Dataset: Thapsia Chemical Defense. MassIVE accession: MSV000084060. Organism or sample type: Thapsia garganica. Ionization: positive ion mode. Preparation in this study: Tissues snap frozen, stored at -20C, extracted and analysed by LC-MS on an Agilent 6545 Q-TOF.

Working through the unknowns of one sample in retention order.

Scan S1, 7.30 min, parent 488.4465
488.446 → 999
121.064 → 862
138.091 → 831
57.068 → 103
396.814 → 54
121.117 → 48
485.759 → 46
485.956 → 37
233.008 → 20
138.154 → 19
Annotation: [M+H]+ of C32H57NO2; a weak lead is N-Tetracosanoyltyramine, CCCCCCCCCCCCCCCCCCCCCCCC(=O)NCCc1ccc(O)cc1 or something close to it. Likely class: Phenols. Confidence 0.60.
Candidates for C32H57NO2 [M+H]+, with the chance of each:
- N-Tetracosanoyltyramine, CCCCCCCCCCCCCCCCCCCCCCCC(=O)NCCc1ccc(O)cc1: 60%
- something else: 40%
Fragment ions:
- 121.064 = C8H9O+
- 138.091 = C8H12NO+
- 488.446 = C32H58NO2+ (precursor)

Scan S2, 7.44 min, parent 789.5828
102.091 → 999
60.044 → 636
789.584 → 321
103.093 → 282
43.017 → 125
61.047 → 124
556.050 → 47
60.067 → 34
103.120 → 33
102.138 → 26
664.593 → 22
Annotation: Small ions: 60.044 C2H6NO+, 43.017 C2H3O+. Formula: undetermined. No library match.

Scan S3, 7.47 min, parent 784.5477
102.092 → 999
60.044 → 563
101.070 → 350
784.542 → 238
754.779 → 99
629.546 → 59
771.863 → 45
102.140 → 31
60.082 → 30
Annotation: Small ions: 102.092 C5H12NO+, 101.070 C4H9N2O+, 60.044 C2H6NO+. Formula: undetermined. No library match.

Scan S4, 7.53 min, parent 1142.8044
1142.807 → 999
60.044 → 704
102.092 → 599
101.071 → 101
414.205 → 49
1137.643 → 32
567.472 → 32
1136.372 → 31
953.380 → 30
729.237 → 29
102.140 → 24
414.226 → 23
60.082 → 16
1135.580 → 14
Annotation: Small ions: 102.092 C5H12NO+, 101.071 C4H9N2O+, 60.044 C2H6NO+. Formula: undetermined. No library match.

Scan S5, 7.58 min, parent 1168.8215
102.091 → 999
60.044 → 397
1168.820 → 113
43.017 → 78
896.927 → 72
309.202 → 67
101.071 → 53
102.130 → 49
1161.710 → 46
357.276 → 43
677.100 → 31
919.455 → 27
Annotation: Small ions: 101.071 C4H9N2O+, 60.044 C2H6NO+, 43.017 C2H3O+. Formula: undetermined. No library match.

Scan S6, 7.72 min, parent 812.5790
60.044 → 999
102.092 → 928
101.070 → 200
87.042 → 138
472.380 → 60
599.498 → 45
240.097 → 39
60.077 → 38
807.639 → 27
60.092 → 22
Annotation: Small ions: 102.092 C5H12NO+, 101.070 C4H9N2O+, 60.044 C2H6NO+. Formula: undetermined. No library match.

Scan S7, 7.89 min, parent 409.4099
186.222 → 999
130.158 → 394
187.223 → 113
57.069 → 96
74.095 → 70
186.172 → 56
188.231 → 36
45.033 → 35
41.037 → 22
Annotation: Small ions: 130.158 C8H20N+, 74.095 C4H12N+, 57.069 C4H9+. Formula: undetermined. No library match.

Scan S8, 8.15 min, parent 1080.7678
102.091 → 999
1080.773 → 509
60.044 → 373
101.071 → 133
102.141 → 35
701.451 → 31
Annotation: Small ions: 101.071 C4H9N2O+, 60.044 C2H6NO+. Formula: undetermined. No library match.

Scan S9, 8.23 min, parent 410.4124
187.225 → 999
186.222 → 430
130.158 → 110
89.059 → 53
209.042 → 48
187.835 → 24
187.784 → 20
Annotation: Small ions: 130.158 C8H20N+, 89.059 C4H9O2+. Formula: undetermined. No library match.

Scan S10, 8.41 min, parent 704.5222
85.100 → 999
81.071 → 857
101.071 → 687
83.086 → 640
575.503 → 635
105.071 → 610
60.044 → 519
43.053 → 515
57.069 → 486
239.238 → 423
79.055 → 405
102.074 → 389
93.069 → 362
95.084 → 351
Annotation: Tentative composition C38H75NO8P+. Likely class: Glycerophospholipids. Confidence 0.60.
Fragment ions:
- 43.053 = C3H7+
- 57.069 = C4H9+
- 79.055 = C6H7+
- 83.086 = C6H11+
- 85.100 = C6H13+
- 93.069 = C7H9+
- 239.238 = C16H31O+
- 575.503 = C37H67O4+ (CH8NO4P lost)

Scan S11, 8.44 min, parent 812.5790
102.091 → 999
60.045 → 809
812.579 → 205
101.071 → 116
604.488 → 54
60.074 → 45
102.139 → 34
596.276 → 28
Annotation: Small ions: 101.071 C4H9N2O+, 60.045 C2H6NO+. Formula: undetermined. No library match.

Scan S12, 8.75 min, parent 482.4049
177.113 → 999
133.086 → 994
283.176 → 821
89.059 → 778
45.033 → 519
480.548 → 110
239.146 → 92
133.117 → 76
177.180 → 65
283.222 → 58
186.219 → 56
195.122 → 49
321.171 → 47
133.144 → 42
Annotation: Ion C25H56NO7+, likely [M+NH4]+ of C25H52O7; structure open. Likely class: Organooxygen compounds. Confidence 0.84.
Candidates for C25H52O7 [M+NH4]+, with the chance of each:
- CCCCCCCCCCCCCOCCOCCOCCOCCOCCOCCO: 12%
- CCCCCCCCCCCC(C)OCCOCCOCCOCCOCCOCCO (in silico): 7%
- something else: 81%
Fragment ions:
- 45.033 = C2H5O+
- 195.122 = C8H19O5+
- 283.176 = C12H27O7+ (C13H29N lost)

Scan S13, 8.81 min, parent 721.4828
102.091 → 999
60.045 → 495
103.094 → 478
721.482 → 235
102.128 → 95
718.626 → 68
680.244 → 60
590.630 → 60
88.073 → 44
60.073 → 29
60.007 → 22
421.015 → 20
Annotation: Small ions: 102.128 C6H16N+, 60.045 C2H6NO+. Formula: undetermined. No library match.

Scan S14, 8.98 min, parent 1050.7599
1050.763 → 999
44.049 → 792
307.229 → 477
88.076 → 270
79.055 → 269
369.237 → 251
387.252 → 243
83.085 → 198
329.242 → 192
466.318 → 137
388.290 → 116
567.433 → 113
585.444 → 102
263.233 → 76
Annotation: Small ions: 88.076 C4H10NO+, 83.085 C6H11+, 79.055 C6H7+, 44.049 C2H6N+. Formula: undetermined. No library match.

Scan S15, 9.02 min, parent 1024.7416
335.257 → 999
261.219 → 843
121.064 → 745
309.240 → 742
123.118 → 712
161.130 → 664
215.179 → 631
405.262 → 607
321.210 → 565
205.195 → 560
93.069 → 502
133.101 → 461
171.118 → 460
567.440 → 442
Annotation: Small ions: 133.101 C10H13+, 93.069 C7H9+. Formula: undetermined. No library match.

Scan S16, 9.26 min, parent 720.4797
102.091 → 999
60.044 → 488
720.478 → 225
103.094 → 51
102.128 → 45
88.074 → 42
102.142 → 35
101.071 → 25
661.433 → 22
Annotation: Small ions: 60.044 C2H6NO+. Tentative formulas, best first: C39H66N3O9+ (score 0.09, explains 76%). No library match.

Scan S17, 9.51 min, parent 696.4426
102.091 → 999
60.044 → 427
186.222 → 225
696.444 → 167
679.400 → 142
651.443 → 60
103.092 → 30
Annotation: Small ions: 60.044 C2H6NO+. Tentative formulas, best first: C34H67NO11P+ (score 0.30, explains 91%). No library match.

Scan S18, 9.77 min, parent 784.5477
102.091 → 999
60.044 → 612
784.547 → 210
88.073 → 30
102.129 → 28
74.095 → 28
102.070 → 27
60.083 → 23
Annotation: Tentative composition C43H79NO9P+.
Fragment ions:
- 60.044 = C2H6NO+
- 102.091 = C5H12NO+
- 784.547 = C43H79NO9P+ (precursor)

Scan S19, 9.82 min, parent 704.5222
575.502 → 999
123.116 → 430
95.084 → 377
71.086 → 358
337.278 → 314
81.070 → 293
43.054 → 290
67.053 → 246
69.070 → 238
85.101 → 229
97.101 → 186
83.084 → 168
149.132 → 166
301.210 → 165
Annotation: Tentative composition C38H75NO8P+. Likely class: Glycerophospholipids. Confidence 0.75.
Candidates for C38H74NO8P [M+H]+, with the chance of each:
- CCCCCCCCCCCCCCCC(=O)OCC(COP(=O)(O)OCCN)OC(=O)CCCCCCCC1CC1CCCCCC: 5%
- something else: 95%
Fragment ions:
- 43.054 = C3H7+
- 67.053 = C5H7+
- 69.070 = C5H9+
- 71.086 = C5H11+
- 81.070 = C6H9+
- 85.101 = C6H13+
- 97.101 = C7H13+
- 123.116 = C9H15+
- 149.132 = C11H17+
- 575.502 = C37H67O4+ (CH8NO4P lost)
